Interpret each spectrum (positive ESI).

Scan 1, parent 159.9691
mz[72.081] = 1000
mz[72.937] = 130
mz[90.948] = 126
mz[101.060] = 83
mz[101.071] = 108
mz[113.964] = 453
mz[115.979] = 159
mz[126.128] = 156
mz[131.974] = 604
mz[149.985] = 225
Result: Mass differences fit CO to 131.974, CO2 to 115.979, CH2O2 to 113.964. tR 33.0 min.

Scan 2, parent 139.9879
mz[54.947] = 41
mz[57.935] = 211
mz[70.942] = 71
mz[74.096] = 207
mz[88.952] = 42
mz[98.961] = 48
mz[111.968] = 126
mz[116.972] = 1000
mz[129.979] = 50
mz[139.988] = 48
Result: Reads as inorganic or metal-containing ion. Estimated probability 0.80. tR 33.0 min.

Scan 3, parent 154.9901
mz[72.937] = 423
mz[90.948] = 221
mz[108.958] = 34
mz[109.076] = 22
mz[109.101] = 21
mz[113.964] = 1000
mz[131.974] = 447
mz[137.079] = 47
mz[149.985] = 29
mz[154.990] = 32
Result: Reads as inorganic or metal-containing ion. Estimated probability 0.80. tR 33.0 min.

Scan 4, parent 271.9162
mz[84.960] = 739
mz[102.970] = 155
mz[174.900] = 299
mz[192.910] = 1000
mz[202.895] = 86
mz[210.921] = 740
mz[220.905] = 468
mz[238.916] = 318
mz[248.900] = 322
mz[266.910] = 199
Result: Reads as inorganic or metal-containing ion. Estimated probability 0.80. tR 33.0 min.

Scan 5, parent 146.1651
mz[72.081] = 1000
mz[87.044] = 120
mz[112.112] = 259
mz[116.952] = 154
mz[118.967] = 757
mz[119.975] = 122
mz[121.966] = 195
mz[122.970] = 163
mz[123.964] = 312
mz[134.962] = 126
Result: [M+H]+ of C7H19N3; a weak lead is spermidine, NCCCCNCCCN or something close to it. Much of the strong signal is not assigned to this ion. tR 33.0 min.

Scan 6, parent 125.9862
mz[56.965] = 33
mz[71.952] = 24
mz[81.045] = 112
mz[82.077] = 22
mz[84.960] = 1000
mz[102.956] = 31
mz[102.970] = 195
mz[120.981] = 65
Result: Reads as calcium adduct ion (CaC3H4NO2+). Estimated probability 0.65. tR 33.0 min.

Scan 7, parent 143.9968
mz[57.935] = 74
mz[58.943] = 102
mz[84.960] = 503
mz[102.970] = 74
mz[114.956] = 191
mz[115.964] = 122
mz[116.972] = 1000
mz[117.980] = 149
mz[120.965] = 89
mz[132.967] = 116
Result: Reads as inorganic or metal-containing ion. Estimated probability 0.80. tR 33.0 min.

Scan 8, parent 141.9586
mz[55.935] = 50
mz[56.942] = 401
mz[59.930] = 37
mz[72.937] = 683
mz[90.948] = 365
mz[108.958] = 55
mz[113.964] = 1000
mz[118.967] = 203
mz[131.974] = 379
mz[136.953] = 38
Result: Reads as inorganic or metal-containing ion. Estimated probability 0.80. tR 33.0 min.

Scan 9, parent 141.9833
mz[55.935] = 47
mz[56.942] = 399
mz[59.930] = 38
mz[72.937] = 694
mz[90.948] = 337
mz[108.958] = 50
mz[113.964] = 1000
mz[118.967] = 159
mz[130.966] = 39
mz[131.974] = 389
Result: Reads as inorganic or metal-containing ion. Estimated probability 0.80. tR 33.0 min.

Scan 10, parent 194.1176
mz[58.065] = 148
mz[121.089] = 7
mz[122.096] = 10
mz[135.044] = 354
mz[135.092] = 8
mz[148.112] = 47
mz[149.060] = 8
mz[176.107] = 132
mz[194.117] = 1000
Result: Fragments: 176.107 C11H14NO+, 148.112 C10H14N+, 135.044 C8H7O2+, 58.065 C3H8N+. [M]+ of C11H16NO2; a weak lead is (4-carboxyphenyl)methyl-trimethylazanium, C[N+](C)(C)Cc1ccc(C(=O)O)cc1 or something close to it. Estimated probability 0.52. tR 33.0 min.
Candidates for C11H16NO2 [M]+, with the chance of each: (4-carboxyphenyl)methyl-trimethylazanium, C[N+](C)(C)Cc1ccc(C(=O)O)cc1, p=33%; (3-carboxyphenyl)methyl-trimethylazanium, C[N+](C)(C)Cc1cccc(C(=O)O)c1, p=6%; none of these, p=61%

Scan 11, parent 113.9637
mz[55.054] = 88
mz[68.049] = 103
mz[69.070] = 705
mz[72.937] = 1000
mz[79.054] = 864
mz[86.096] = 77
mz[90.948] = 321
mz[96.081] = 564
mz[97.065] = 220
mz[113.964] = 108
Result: Reads as iron adduct ion (FeC2H4NO+). Estimated probability 0.97. tR 33.0 min.

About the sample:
Organism: Bacteroides thetaiotaomicron
Strain: VPI-5482
Method: positive mode, data-dependent MS2
Treatment: alkyne palmitic acid
Genotype: wild type
Project: Labeled B. thetaiotaomicron sphingolipids and host systems
